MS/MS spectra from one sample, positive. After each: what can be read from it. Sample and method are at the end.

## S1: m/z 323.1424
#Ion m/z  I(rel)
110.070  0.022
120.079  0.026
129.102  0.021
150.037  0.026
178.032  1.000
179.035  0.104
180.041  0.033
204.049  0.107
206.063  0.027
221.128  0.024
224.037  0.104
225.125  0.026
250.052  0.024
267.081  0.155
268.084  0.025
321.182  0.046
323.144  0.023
Ion C16H23N2O3S+, likely [M+H]+ of C16H22N2O3S; structure open. RT 2.8 min.
Fragment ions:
  323.144 C16H23N2O3S+ (precursor)
  267.081 C12H15N2O3S+ (C4H8 lost)
  224.037 C10H10NO3S+ (C6H13N lost)
  204.049 C11H10NOS+ (C5H13NO2 lost)
  178.032 C9H8NOS+ (C7H15NO2 lost)

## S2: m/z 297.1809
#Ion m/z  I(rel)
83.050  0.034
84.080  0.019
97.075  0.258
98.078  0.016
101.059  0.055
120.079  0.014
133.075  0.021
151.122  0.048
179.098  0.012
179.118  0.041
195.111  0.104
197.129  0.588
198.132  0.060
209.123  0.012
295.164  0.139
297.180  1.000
Ion formula probably C15H25N2O4+. RT 2.2 min.
Fragment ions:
  297.180 C15H25N2O4+ (precursor)
  197.129 C10H17N2O2+ (C5H8O2 lost)
  195.111 C10H15N2O2+ (C5H10O2 lost)
  179.118 C10H15N2O+ (C5H10O3 lost)
  151.122 C9H15N2+ (C6H10O4 lost)
  101.059 C5H9O2+ (C10H16N2O2 lost)
  97.075 C5H9N2+
  83.050 C5H7O+

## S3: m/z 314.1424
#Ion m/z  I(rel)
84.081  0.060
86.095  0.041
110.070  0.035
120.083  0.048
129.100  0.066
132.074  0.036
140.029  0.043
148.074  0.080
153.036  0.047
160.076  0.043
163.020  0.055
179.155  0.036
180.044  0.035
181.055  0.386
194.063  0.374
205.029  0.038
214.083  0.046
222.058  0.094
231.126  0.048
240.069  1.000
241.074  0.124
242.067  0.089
Ion C15H24NO4S+, likely [M+H]+ of C15H23NO4S; structure open. RT 2.7 min.
Fragment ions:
  240.069 C11H14NO3S+ (C4H10O lost)
  194.063 C10H12NOS+ (C5H12O3 lost)
  163.020 C9H7OS+ (C6H17NO3 lost)
  160.076 C10H10NO+ (C5H14O3S lost)
  153.036 C8H9OS+ (C7H15NO3 lost)
  86.095 C5H12N+
  84.081 C5H10N+

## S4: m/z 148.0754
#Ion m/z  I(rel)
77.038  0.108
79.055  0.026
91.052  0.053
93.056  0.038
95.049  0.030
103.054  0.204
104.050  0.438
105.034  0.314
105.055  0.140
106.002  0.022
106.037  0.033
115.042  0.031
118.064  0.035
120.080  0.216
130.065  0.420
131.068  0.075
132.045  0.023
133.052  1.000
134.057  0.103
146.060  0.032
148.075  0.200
[M+H]+ of C9H9NO; best candidate, uncertain: 3-methyl-2-oxindole, CC1C(O)=Nc2ccccc21. RT 3.3 min.
Structure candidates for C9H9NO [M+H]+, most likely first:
  3-methyl-2-oxindole, CC1C(O)=Nc2ccccc21, p=0.64
  2-methyl-1H-indol-3-ol, Cc1[nH]c2ccccc2c1O, p=0.06
  other, p=0.30
Fragment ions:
  148.075 C9H10NO+ (precursor)
  130.065 C9H8N+ (H2O lost)
  120.080 C8H10N+ (CO lost)
  105.034 C7H5O+ (C2H5N lost)
  104.050 C7H6N+ (C2H4O lost)
  103.054 C8H7+ (CH3NO lost)
  77.038 C6H5+ (C3H5NO lost)

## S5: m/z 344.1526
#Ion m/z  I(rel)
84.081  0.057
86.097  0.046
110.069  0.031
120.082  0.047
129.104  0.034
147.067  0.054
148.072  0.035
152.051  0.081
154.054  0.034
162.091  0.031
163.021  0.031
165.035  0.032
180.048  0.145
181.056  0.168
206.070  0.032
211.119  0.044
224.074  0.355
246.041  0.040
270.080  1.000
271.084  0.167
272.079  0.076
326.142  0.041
Ion formula probably C16H26NO5S+. RT 2.5 min.
Fragment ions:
  326.142 C16H24NO4S+ (H2O lost)
  270.080 C12H16NO4S+ (C4H10O lost)
  224.074 C11H14NO2S+ (C5H12O3 lost)
  180.048 C9H10NOS+ (C7H16O4 lost)
  152.051 C11H6N+ (C5H20O5S lost)
  120.082 C8H10N+
  86.097 C5H12N+
  84.081 C5H10N+

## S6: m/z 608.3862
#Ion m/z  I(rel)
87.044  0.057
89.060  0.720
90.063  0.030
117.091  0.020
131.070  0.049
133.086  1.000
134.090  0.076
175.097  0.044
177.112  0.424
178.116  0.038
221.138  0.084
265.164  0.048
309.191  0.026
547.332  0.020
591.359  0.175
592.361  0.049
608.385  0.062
Likely HO-PEG13-OH, OCCOCCOCCOCCOCCOCCOCCOCCOCCOCCOCCOCCOCCO (C26H54O14, [M+NH4]+). RT 3.4 min.
Structure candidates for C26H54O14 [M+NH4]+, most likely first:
  HO-PEG13-OH, OCCOCCOCCOCCOCCOCCOCCOCCOCCOCCOCCOCCOCCO, p=0.86
  other, p=0.14
Fragment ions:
  608.385 C26H58NO14+ (precursor)
  591.359 C26H55O14+ (NH3 lost)
  265.164 C12H25O6+ from *CCOCCOCCOCCOCCOCCO
  221.138 C10H21O5+ from *CCOCCOCCOCCOCCO
  177.112 C8H17O4+ from *CCOCCOCCOCCO
  175.097 C8H15O4+
  133.086 C6H13O3+ from *CCOCCOCCO
  131.070 C6H11O3+
  89.060 C4H9O2+ from *CCOCCO
  87.044 C4H7O2+

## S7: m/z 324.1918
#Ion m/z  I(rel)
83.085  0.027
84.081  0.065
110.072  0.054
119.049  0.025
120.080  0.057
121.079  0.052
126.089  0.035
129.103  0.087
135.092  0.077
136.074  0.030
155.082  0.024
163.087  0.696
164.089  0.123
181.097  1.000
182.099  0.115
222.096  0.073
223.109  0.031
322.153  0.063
Ion formula probably C16H26N3O4+. A better scan would help confirm this. RT 2.9 min.
Fragment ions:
  181.097 C9H13N2O2+ (C7H13NO2 lost)
  163.087 C9H11N2O+ (C7H15NO3 lost)
  135.092 C8H11N2+ (C8H15NO4 lost)
  129.103 C6H13N2O+ (C10H13NO3 lost)
  120.080 C8H10N+
  110.072 C5H8N3+
  84.081 C5H10N+

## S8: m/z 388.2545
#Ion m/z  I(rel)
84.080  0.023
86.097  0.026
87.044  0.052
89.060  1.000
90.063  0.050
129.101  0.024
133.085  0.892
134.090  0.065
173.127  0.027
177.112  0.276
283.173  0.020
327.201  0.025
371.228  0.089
Likely Octaethylene glycol, OCCOCCOCCOCCOCCOCCOCCOCCO (C16H34O9, [M+NH4]+). RT 2.8 min.
Structure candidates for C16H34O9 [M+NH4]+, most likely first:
  Octaethylene glycol, OCCOCCOCCOCCOCCOCCOCCOCCO, p=0.88
  other, p=0.12
Fragment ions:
  371.228 C16H35O9+ (NH3 lost)
  177.112 C8H17O4+ from *CCOCCOCCOCCO
  133.085 C6H13O3+ from *CCOCCOCCO
  89.060 C4H9O2+ from *CCOCCO
  87.044 C4H7O2+

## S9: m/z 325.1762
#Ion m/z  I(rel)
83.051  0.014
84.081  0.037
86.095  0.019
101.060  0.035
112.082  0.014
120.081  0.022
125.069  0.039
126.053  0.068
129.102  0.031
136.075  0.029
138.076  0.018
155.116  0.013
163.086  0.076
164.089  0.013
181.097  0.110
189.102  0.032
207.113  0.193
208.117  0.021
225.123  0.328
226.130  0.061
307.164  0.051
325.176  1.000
Ion C16H25N2O5+, likely [M+H]+ of C16H24N2O5; structure open. A better scan would help confirm this. RT 2.7 min.
Fragment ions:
  325.176 C16H25N2O5+ (precursor)
  307.164 C16H23N2O4+ (H2O lost)
  225.123 C11H17N2O3+ (C5H8O2 lost)
  207.113 C11H15N2O2+ (C5H10O3 lost)
  189.102 C11H13N2O+ (C5H12O4 lost)
  181.097 C9H13N2O2+ (C7H12O3 lost)
  163.086 C9H11N2O+ (C7H14O4 lost)
  138.076 C4H12NO4+ (C12H13NO lost)
  136.075 C8H10NO+ (C8H15NO4 lost)
  129.102 C6H13N2O+ (C10H12O4 lost)
  126.053 C6H8NO2+ (C10H17NO3 lost)
  125.069 C6H9N2O+
  120.081 C8H10N+
  101.060 C5H9O2+
  86.095 C5H12N+
  84.081 C5H10N+

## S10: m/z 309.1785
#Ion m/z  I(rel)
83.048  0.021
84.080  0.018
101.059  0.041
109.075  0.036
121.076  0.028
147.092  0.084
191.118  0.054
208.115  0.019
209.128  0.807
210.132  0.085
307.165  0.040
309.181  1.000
Ion formula probably C16H25N2O4+. RT 2.6 min.
Fragment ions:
  309.181 C16H25N2O4+ (precursor)
  209.128 C11H17N2O2+ (C5H8O2 lost)
  191.118 C11H15N2O+ (C5H10O3 lost)
  147.092 C9H11N2+ (C7H14O4 lost)
  109.075 C6H9N2+
  101.059 C5H9O2+

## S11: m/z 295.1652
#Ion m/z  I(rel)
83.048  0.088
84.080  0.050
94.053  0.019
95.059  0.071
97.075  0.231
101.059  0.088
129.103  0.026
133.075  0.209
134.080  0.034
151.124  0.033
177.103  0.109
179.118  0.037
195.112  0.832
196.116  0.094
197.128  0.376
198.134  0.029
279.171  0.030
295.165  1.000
Ion formula probably C15H23N2O4+. A better scan would help confirm this. RT 2.2 min.
Fragment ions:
  295.165 C15H23N2O4+ (precursor)
  197.128 C10H17N2O2+ (C5H6O2 lost)
  195.112 C10H15N2O2+ (C5H8O2 lost)
  179.118 C10H15N2O+ (C5H8O3 lost)
  177.103 C10H13N2O+ (C5H10O3 lost)
  133.075 C8H9N2+ (C7H14O4 lost)
  101.059 C5H9O2+ (C10H14N2O2 lost)
  97.075 C5H9N2+ (C10H14O4 lost)
  95.059 C5H7N2+
  84.080 C5H10N+
  83.048 C5H7O+

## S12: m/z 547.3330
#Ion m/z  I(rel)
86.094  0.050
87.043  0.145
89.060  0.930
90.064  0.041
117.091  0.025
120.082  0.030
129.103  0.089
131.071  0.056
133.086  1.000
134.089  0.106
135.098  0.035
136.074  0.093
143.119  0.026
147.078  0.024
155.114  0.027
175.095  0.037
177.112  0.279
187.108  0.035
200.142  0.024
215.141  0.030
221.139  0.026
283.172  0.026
Likely dodecaethylene glycol, OCCOCCOCCOCCOCCOCCOCCOCCOCCOCCOCCOCCO (C24H50O13, [M+H]+). RT 3.3 min.
Structure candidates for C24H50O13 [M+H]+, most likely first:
  dodecaethylene glycol, OCCOCCOCCOCCOCCOCCOCCOCCOCCOCCOCCOCCO, p=0.81
  other, p=0.19
Fragment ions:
  177.112 C8H17O4+ from *CCOCCOCCOCCO
  133.086 C6H13O3+ from *CCOCCOCCO
  131.071 C6H11O3+
  89.060 C4H9O2+ from *CCOCCO
  87.043 C4H7O2+

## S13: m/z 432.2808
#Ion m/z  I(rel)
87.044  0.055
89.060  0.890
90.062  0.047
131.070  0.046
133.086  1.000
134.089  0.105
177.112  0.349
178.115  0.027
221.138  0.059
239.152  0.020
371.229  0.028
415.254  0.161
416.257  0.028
Likely Nonaethylene glycol, OCCOCCOCCOCCOCCOCCOCCOCCOCCO (C18H38O10, [M+NH4]+). RT 3.0 min.
Structure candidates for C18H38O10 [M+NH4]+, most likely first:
  Nonaethylene glycol, OCCOCCOCCOCCOCCOCCOCCOCCOCCO, p=0.87
  other, p=0.13
Fragment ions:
  415.254 C18H39O10+ (NH3 lost)
  221.138 C10H21O5+ from *CCOCCOCCOCCOCCO
  177.112 C8H17O4+ from *CCOCCOCCOCCO
  133.086 C6H13O3+ from *CCOCCOCCO
  131.070 C6H11O3+
  89.060 C4H9O2+ from *CCOCCO
  87.044 C4H7O2+

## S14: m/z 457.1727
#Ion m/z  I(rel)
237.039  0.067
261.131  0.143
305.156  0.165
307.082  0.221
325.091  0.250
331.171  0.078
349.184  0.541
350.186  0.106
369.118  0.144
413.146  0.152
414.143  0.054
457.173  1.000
Likely O=S(=O)(O)CCOCCOCCOCCOCCOCCOCCOCCO (C16H34O11S, [M+Na]+). A better scan would help confirm this. RT 2.3 min.
Structure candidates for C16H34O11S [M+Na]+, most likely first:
  O=S(=O)(O)CCOCCOCCOCCOCCOCCOCCOCCO, p=0.70
  other, p=0.30
Fragment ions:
  457.173 C16H34NaO11S+ (precursor)
  331.171 C14H28NaO7+ (C2H6O4S lost)

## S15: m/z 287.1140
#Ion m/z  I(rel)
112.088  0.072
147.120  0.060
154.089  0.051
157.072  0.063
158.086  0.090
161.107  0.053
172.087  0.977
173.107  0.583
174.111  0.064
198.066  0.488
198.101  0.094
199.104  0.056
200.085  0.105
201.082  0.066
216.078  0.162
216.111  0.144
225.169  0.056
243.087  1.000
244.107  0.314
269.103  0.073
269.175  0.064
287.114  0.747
Likely 10-(2-hydroxyethyl)-7,8-dimethylbenzo[g]pteridine-2,4-dione, Cc1cc2nc3c(=O)[nH]c(=O)nc-3n(CCO)c2cc1C (C14H14N4O3, [M+H]+). RT 3.0 min.
Structure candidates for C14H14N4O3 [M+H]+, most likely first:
  10-(2-hydroxyethyl)-7,8-dimethylbenzo[g]pteridine-2,4-dione, Cc1cc2nc3c(=O)[nH]c(=O)nc-3n(CCO)c2cc1C, p=0.76
  other, p=0.24
Fragment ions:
  287.114 C14H15N4O3+ (precursor)
  269.103 C14H13N4O2+ (H2O lost)
  244.107 C13H14N3O2+ (HNCO lost)
  243.087 C12H11N4O2+ (C2H4O lost)
  216.111 C12H14N3O+ (C2HNO2 lost)
  216.078 C11H10N3O2+ (C3H5NO lost)
  198.101 C12H12N3+ (C2H3NO3 lost)
  198.066 C11H8N3O+ (C3H7NO2 lost)
  173.107 C11H13N2+ (C3H2N2O3 lost)
  172.087 C10H10N3+ (C4H5NO3 lost)
  161.107 C10H13N2+ (C4H2N2O3 lost)
  157.072 C5H9N4O2+ (C9H6O lost)
  112.088 C5H10N3+ (C9H5NO3 lost)

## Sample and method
Organism: Homo sapiens
Instrument: maXis
Preparation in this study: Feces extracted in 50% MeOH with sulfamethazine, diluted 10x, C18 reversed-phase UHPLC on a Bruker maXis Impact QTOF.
Sample metadata: material: feces; method: C18 RP-UHPLC, Bruker maXis Impact; treatment: with buffer; clinical group: HIV infection with opioid and methamphetamine addiction; extract: 50% methanol
Title: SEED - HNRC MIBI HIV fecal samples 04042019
